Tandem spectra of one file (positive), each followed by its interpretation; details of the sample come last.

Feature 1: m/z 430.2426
- (99.0449 0.053) C5H7O2+
- (102.0918 0.100) C5H12NO+
- (115.0393 0.138) C5H7O3+
- (123.1161 0.148) C9H15+
- (159.0647 0.418) C7H11O4+
- (176.0937 0.040)
- (216.1226 1.000) C10H18NO4+
- (217.1266 0.118)
- (242.1386 0.067) C12H20NO4+ (loss of C9H16O4)
- (430.2458 0.057) C21H36NO8+ (precursor)
Assignment: [M+H]+ of C21H35NO8, probably COC(=O)CCC(=O)OCCN1C(C)(C)CC(OC(=O)CCC(=O)OC)CC1(C)C. Likely class: Carboxylic acids and derivatives. Elutes at 3.5 min.
Chance of each structure for C21H35NO8 [M+H]+: 78% COC(=O)CCC(=O)OCCN1C(C)(C)CC(OC(=O)CCC(=O)OC)CC1(C)C; 22% none of these

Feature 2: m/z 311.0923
- (107.0487 0.123) C7H7O+
- (147.0401 0.070)
- (211.0743 0.120)
- (219.0807 0.167) C16H11O+ (loss of C2H4O4)
- (237.0885 0.094)
- (241.0843 0.129)
- (247.0754 1.000) C17H11O2+ (loss of CH2O2 + H2O)
- (248.0831 0.216) C17H12O2+•
- (265.0831 0.115)
- (311.0921 0.081) C18H15O5+ (precursor)
Assignment: C18H15O5+; most likely C18H14O5 as [M+H]+. No structure assigned. Elutes at 3.5 min.

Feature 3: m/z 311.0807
- (92.0495 0.159) C6H6N+
- (108.0443 0.397) C6H6NO+
- (154.0609 0.103) C6H8N3O2+ (loss of C6H7NO2S)
- (155.0680 0.065)
- (156.0112 0.321) C6H6NO2S+ (loss of C6H9N3O2)
- (156.0766 1.000) C6H10N3O2+ (loss of C6H5NO2S)
- (173.0584 0.090)
- (218.0221 0.079) C6H8N3O4S+ (loss of C6H7N)
- (245.1031 0.091) C12H13N4O2+ (loss of H2O2S)
- (311.0807 0.117) C12H15N4O4S+ (precursor)
Assignment: [M+H]+ of C12H14N4O4S, probably Sulfadimethoxine, COc1cc(NS(=O)(=O)c2ccc(N)cc2)nc(OC)n1. Likely class: Benzene and substituted derivatives. Elutes at 3.9 min.
Chance of each structure for C12H14N4O4S [M+H]+: 79% Sulfadimethoxine, COc1cc(NS(=O)(=O)c2ccc(N)cc2)nc(OC)n1; 9% sulphamoprine, COc1cc(OC)nc(NS(=O)(=O)c2ccc(N)cc2)n1; 5% Sulfadoxine, COc1ncnc(NS(=O)(=O)c2ccc(N)cc2)c1OC; 7% none of these

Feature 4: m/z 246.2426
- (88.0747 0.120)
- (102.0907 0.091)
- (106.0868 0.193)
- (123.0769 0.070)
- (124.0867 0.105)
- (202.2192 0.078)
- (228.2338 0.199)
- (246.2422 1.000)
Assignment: Composition C14H32NO2+; not identified further. This scan alone may not settle the call. Elutes at 4.5 min.

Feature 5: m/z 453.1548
- (145.1005 0.115) C11H13+
- (193.0841 0.079)
- (209.0817 0.091)
- (279.0657 0.610) C17H11O4+ (loss of C8H14O4)
- (280.0746 0.390)
- (333.1158 0.209)
- (334.1195 0.074)
- (393.1326 1.000) C23H21O6+ (loss of C2H4O2)
- (394.1374 0.180)
- (453.1537 0.379) C25H25O8+ (precursor)
Assignment: C25H25O8+; most likely C25H24O8 as [M+H]+. No structure assigned. Likely class: Flavonoids. Elutes at 5.1 min.

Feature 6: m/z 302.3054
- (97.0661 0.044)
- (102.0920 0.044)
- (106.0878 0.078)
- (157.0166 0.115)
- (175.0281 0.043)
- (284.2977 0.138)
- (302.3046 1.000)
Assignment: Composition C18H40NO2+; not identified further. This scan alone may not settle the call. Elutes at 5.8 min.

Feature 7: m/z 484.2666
- (88.0407 0.094)
- (98.9848 0.121) H4O4P+
- (106.0492 0.116) C3H8NO3+
- (123.0424 0.120)
- (137.0561 0.123)
- (155.0096 0.092) C3H8O5P+
- (173.0221 0.124)
- (299.2579 1.000) C18H35O3+ (loss of C3H8NO6P)
- (300.2604 0.253)
- (312.2516 0.091)
Assignment: Tentatively the lipid LPS 15:0 (C21H42NO9P, [M+H]+). This scan alone may not settle the call. Elutes at 5.9 min.

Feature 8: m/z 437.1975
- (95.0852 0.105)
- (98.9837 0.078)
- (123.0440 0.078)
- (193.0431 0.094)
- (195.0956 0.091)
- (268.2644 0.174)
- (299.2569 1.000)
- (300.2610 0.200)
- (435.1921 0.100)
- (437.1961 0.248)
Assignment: Low-mass fragments fit 95.0852 C7H11+. Elutes at 6.0 min.

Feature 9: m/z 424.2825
- (155.0105 0.067) C3H8O5P+
- (252.2682 1.000) C17H34N+ (loss of C3H9O6P)
- (253.2724 0.150)
- (270.2790 0.243) C17H36NO+ (loss of C3H7O5P)
- (271.2834 0.045)
- (350.2444 0.056) C17H37NO4P+ (loss of C3H6O2)
- (406.2723 0.050) C20H41NO5P+ (loss of H2O)
- (424.2821 0.060) C20H43NO6P+ (precursor)
Assignment: C20H43NO6P+; most likely C20H42NO6P as [M+H]+. No structure assigned. Likely class: Glycerophospholipids. Elutes at 6.2 min.

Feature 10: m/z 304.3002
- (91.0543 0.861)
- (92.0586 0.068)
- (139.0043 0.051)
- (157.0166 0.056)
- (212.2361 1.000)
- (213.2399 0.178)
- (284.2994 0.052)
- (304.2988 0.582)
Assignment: Composition C21H38N+; not identified further. This scan alone may not settle the call. Elutes at 6.3 min.

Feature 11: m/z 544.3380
- (104.1071 0.299) C5H14NO+
- (123.0399 0.131)
- (146.9818 0.175) C2H5NaO4P+
- (197.0823 0.075)
- (209.0765 0.102)
- (339.2895 0.191) C21H39O3+
- (485.2132 0.063)
- (485.2637 1.000) C23H43NaO7P+ (loss of C3H9N)
- (486.2689 0.266)
- (544.3391 0.156) C26H52NNaO7P+ (precursor)
Assignment: Tentatively the lipid LPC 18:1 (C26H52NO7P, [M+Na]+). Elutes at 6.6 min.

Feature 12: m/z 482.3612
- (86.0961 0.067) C5H12N+
- (104.1070 0.952) C5H14NO+
- (124.9991 0.264) C2H6O4P+
- (166.0608 0.060)
- (184.0738 1.000) C5H15NO4P+
- (313.2747 0.587) C19H37O3+ (loss of C5H16NO3P)
- (314.2753 0.075)
- (339.2879 0.131)
- (340.2895 0.051)
- (482.3610 0.378) C24H53NO6P+ (precursor)
Assignment: Likely the lipid LPC O-16:0 (C24H52NO6P, [M+H]+). Elutes at 6.6 min.

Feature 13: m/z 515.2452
- (123.0412 1.000)
- (137.0596 0.579)
- (181.0790 0.566)
- (195.1023 0.490)
- (197.0797 0.414)
- (209.0805 0.657)
- (237.1105 0.693)
- (253.1005 0.477) C20H13+
- (255.1226 0.541)
- (325.1590 0.464)
Assignment: Ion formula probably C23H40NaO11+. This scan alone may not settle the call. Elutes at 7.1 min.

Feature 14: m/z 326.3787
- (184.2066 0.023) C12H26N+ (loss of C10H22)
- (186.2222 0.255) C12H28N+ (loss of C10H20)
- (187.2241 0.034)
- (326.3782 1.000) C22H48N+ (precursor)
Assignment: Likely Didecyl-dimethylammonium, CCCCCCCCCC[N+](C)(C)CCCCCCCCCC or a close isomer (C22H48N, [M]+). Likely class: Organonitrogen compounds. This scan alone may not settle the call. Elutes at 7.4 min.
Chance of each structure for C22H48N [M]+: 39% Didecyl-dimethylammonium, CCCCCCCCCC[N+](C)(C)CCCCCCCCCC; 61% none of these

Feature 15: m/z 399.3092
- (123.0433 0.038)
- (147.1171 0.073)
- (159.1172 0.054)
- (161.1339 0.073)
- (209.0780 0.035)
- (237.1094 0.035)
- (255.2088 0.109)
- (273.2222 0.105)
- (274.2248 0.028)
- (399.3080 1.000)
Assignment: Low-mass fragments fit 159.1172 C12H15+, 147.1171 C11H15+. Elutes at 7.5 min.

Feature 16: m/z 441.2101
- (109.1014 0.604) C8H13+
- (121.0630 0.489)
- (121.1001 0.453)
- (123.0426 0.900)
- (137.0575 0.336)
- (163.0749 0.386) C10H11O2+
- (181.0827 0.614)
- (237.1094 1.000)
- (251.1221 0.541)
- (255.1200 0.455)
Assignment: C20H34NaO9+; most likely C20H34O9 as [M+Na]+. No structure assigned. This scan alone may not settle the call. Elutes at 7.5 min.

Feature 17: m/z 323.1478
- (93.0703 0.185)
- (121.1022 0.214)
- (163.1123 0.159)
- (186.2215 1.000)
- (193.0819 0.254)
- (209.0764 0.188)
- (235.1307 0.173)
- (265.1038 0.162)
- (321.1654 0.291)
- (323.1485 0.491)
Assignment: Ion formula probably C16H20N4NaO2+. Elutes at 7.5 min.

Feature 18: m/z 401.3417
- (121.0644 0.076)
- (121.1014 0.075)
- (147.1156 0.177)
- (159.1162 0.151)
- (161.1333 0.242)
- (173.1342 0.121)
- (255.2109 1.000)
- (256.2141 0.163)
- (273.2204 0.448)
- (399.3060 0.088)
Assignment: Tentative formulas, best first: C27H45O2+ 0.63. If C27H45O2+: main product ions: 273.2204 C19H29O+, 255.2109 C19H27+, 161.1333 C12H17+, 159.1162 C12H15+, 121.1014 C9H13+. Elutes at 7.6 min.

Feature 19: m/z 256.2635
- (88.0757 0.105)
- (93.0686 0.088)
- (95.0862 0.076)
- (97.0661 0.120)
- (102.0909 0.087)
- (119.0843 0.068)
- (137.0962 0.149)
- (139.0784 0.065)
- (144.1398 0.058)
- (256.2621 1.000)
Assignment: C16H34NO+; most likely C16H33NO as [M+H]+. No structure assigned. Elutes at 7.7 min.

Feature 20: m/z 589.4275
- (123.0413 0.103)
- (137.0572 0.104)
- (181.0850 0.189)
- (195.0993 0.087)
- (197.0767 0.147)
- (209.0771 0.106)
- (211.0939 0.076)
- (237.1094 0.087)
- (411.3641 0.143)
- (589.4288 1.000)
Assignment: No annotation. Elutes at 7.8 min.

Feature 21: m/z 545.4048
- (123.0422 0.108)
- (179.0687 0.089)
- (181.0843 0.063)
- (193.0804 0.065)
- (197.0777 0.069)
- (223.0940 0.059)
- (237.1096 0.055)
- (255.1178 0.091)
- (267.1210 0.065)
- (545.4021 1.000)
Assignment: Unassigned. Elutes at 7.8 min.

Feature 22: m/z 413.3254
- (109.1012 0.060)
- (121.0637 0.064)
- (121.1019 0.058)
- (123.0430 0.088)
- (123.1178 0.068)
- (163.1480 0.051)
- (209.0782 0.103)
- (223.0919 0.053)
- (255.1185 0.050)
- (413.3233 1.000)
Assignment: Low-mass fragments fit 163.1480 C12H19+, 109.1012 C8H13+. Elutes at 7.8 min.

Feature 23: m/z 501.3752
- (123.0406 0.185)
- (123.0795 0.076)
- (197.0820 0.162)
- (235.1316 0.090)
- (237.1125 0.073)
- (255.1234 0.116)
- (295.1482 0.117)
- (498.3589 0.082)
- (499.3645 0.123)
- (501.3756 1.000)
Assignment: No confident match or formula. Elutes at 7.8 min.

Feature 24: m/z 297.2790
- (69.0705 0.510) C5H9+
- (81.0704 0.456) C6H9+
- (83.0858 0.429) C6H11+
- (93.0701 1.000) C7H9+
- (95.0863 0.501) C7H11+
- (97.1008 0.448) C7H13+
- (107.0859 0.824) C8H11+ (loss of C11H26O2)
- (121.1002 0.905) C9H13+ (loss of C10H24O2)
- (135.1165 0.969) C10H15+ (loss of C9H22O2)
- (149.1315 0.671) C11H17+ (loss of C8H20O2)
Assignment: C19H37O2+; most likely C19H36O2 as [M+H]+. No structure assigned. Likely class: Fatty Acyls. Elutes at 7.9 min.

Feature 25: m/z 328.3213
- (62.0622 0.120)
- (71.0867 0.099)
- (81.0696 0.085) C6H9+
- (85.1014 0.115) C6H13+
- (95.0860 0.284) C7H11+
- (109.1017 0.135) C8H13+
- (123.1171 0.071) C9H15+
- (310.3104 1.000) C20H40NO+ (loss of H2O)
- (311.2968 0.719)
- (312.2999 0.152)
Assignment: [M+H]+ of C20H41NO2; a weak lead is NAE 18:0, CCCCCCCCCCCCCCCCCC(=O)NCCO or something close to it. Likely class: Organonitrogen compounds. Elutes at 8.0 min.
Chance of each structure for C20H41NO2 [M+H]+: 58% NAE 18:0, CCCCCCCCCCCCCCCCCC(=O)NCCO; 42% none of these

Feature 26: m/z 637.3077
- (239.0478 0.110)
- (337.0256 0.358) C18H10O5P+
- (393.0895 0.391)
- (394.0930 0.096)
- (469.1180 0.092) C21H27O8P2+ (loss of C12H24)
- (525.1799 0.464) C25H35O8P2+ (loss of C8H16)
- (526.1839 0.115)
- (581.2417 1.000) C29H43O8P2+ (loss of C4H8)
- (582.2466 0.348)
- (637.3052 0.289) C33H51O8P2+ (precursor)
Assignment: Ion formula probably C33H51O8P2+. Elutes at 8.1 min.
Chance of each structure for C33H50O8P2 [M+H]+: 47% CC(C)(C)c1ccc(OP2(=O)OCC3(CO2)COP(=O)(Oc2ccc(C(C)(C)C)cc2C(C)(C)C)OC3)c(C(C)(C)C)c1; 53% none of these

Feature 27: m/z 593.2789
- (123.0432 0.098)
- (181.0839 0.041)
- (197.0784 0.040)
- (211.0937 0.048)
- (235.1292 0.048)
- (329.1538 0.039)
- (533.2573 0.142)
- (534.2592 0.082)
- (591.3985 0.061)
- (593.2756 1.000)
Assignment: Mass differences fit C2H4O2 to 533.2573. Elutes at 8.1 min.

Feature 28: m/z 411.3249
- (121.0618 0.125)
- (123.0417 0.151)
- (173.0956 1.000) C12H13O+
- (174.1004 0.107)
- (175.1129 0.207)
- (191.1063 0.644) C12H15O2+
- (209.0787 0.156)
- (223.0931 0.132)
- (393.3148 0.202) C28H41O+ (loss of H2O)
- (411.3202 0.104)
Assignment: C28H43O2+; most likely C28H42O2 as [M+H]+. No structure assigned. Likely class: Steroids and steroid derivatives. Elutes at 8.3 min.
Chance of each structure: 13% C=C(CCC(C)C1CCC2C3=C(CCC21C)C1(C)CCC(O)CC1=CC3=O)C(C)C as [M+H]+ (in silico); 7% Ergosterol peroxide, CC(C)C(C)C=CC(C)C1CCC2C1(C)CCC1C23C=CC2(CC(O)CCC12C)OO3 as [M+H-H2O]+; 80% none of these

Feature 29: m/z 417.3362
- (135.1181 0.097)
- (147.1174 0.200) C11H15+
- (159.1174 0.118) C12H15+
- (161.1330 0.262) C12H17+
- (173.1328 0.127) C13H17+
- (255.2111 1.000) C19H27+ (loss of C8H18O3)
- (256.2139 0.286)
- (273.2209 0.737) C19H29O+ (loss of C8H16O2)
- (274.2251 0.121)
- (417.3353 0.094) C27H45O3+ (precursor)
Assignment: Tentatively Tigogenin, CC1CCC2(OC1)OC1CC3C4CCC5CC(O)CCC5(C)C4CCC3(C)C1C2C (C27H44O3, [M+H]+). Likely class: Prenol lipids. Elutes at 8.3 min.
Chance of each structure for C27H44O3 [M+H]+: 55% Tigogenin, CC1CCC2(OC1)OC1CC3C4CCC5CC(O)CCC5(C)C4CCC3(C)C1C2C; 9% CC1CCC2(OC1)OC1CC3C4CCC5CCC(O)CC5(C)C4CCC3(C)C1C2C; 3% CC1=C(CCC(C)CO)OC2CC3C4CCC5CC(O)CCC5(C)C4CCC3(C)C12; 33% none of these

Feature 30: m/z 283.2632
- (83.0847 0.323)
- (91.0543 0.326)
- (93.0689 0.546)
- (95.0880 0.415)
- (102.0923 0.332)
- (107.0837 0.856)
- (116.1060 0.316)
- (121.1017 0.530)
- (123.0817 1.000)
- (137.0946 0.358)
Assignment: C18H35O2+; most likely C18H34O2 as [M+H]+. No structure assigned. Elutes at 8.4 min.

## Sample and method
Source: Ceratotherium simum simum
Acquired on: maXis
Preparation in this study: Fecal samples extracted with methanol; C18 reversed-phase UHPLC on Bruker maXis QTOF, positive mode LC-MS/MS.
Sample metadata: extract: methanol; material: feces; method: C18 UHPLC, Bruker maXis QTOF, positive mode
Dataset: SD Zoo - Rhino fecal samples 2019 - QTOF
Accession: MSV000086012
